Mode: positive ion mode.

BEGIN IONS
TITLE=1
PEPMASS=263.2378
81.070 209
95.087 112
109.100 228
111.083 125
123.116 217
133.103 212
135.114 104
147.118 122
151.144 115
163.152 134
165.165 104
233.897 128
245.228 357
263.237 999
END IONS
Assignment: Ion formula C18H31O+; adduct and structure open. Possibly formed in the source. tR 476 s.

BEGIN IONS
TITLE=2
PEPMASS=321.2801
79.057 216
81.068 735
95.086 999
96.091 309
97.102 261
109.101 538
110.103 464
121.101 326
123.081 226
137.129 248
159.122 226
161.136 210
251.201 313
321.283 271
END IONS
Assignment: Ion formula C21H37O2+; adduct and structure open. tR 484 s.

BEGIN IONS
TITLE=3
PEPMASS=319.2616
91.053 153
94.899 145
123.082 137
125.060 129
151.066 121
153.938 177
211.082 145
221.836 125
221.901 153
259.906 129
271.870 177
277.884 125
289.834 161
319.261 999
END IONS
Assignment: Ion formula C19H36NaO2+; adduct and structure open. This ion alone may not settle the call. Some main peaks are unassigned, so the spectrum may be mixed. tR 501 s.

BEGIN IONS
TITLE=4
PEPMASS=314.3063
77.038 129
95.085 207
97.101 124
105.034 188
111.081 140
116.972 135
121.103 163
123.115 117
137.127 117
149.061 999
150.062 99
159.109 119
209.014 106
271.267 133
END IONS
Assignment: Ion formula probably C19H40NO2+. tR 503 s.

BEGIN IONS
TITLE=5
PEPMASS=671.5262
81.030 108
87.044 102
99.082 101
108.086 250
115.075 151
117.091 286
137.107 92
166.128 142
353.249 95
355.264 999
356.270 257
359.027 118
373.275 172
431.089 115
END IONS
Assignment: Tentatively cholic acid-C18:2, CCCCCC=CCC=CCCCCCCCC(=O)OC1CCC2(C)C(C1)CC(O)C1C2CC(O)C2(C)C(C(C)CCC(=O)O)CCC12 or a related isomer (C42H70O6, [M+H]+). This scan alone may not settle the call. tR 508 s.
Possible structures for C42H70O6 [M+H]+ (probability): cholic acid-C18:2, CCCCCC=CCC=CCCCCCCCC(=O)OC1CCC2(C)C(C1)CC(O)C1C2CC(O)C2(C)C(C(C)CCC(=O)O)CCC12, p=0.12 | something else, p=0.88
Fragment ions: 373.275 = C24H37O3+ | 355.264 = C24H35O2+ | 353.249 = C24H33O2+ | 117.091 = C6H13O2+ | 115.075 = C6H11O2+ | 87.044 = C4H7O2+

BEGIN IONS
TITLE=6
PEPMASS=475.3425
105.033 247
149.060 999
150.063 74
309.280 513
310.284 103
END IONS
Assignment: [M+H]+ of C29H46O5; probably 2-[2-[(Z)-octadec-9-enoyl]oxyethoxy]ethyl benzoate, CCCCCCCCC=CCCCCCCCC(=O)OCCOCCOC(=O)c1ccccc1 or a near isomer. Class: Benzene and substituted derivatives. tR 515 s.
Possible structures for C29H46O5 [M+H]+ (probability): 2-[2-[(Z)-octadec-9-enoyl]oxyethoxy]ethyl benzoate, CCCCCCCCC=CCCCCCCCC(=O)OCCOCCOC(=O)c1ccccc1, p=0.72 | something else, p=0.28
Fragment ions: 309.280 = C20H37O2+ (loss of C9H10O3) | 149.060 = C9H9O2+ | 105.033 = C7H5O+

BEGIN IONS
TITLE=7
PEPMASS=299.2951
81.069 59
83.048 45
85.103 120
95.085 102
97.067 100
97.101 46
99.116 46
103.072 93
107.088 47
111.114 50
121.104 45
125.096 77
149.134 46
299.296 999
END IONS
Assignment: Likely formula C19H38O2 ([M+H]+, ion C19H39O2+). tR 532 s.

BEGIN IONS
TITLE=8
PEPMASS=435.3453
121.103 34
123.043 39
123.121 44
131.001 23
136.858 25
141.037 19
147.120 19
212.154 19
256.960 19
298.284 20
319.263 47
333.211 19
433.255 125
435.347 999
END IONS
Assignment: Ion formula probably C25H48NaO4+. This ion alone may not settle the call. tR 532 s.

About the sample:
Source: Homo sapiens
Instrument: maXis
Study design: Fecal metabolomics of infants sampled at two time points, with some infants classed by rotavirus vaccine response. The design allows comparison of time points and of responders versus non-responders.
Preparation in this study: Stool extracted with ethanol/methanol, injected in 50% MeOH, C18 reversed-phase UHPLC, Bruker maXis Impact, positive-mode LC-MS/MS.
Recent antibiotic use: <1 month
Extract: ethanol extraction
Clinical group: rotavirus vaccine non-responder
Material: stool
Data set: CMI - UVA Fecal Metabolomics 10.11.2018
Repository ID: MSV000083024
